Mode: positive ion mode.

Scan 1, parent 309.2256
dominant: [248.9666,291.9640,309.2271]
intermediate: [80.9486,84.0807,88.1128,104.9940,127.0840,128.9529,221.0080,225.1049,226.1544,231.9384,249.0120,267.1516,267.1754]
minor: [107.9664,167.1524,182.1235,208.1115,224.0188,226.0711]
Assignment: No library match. No formula scored well. By mass alone: 88.1128 C5H14N+, 84.0807 C5H10N+. Commonly read as 84.0807 (lysine or pipecolate immonium), though other structures fit. RT = 833 s

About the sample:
Run type: pooled QC
Method: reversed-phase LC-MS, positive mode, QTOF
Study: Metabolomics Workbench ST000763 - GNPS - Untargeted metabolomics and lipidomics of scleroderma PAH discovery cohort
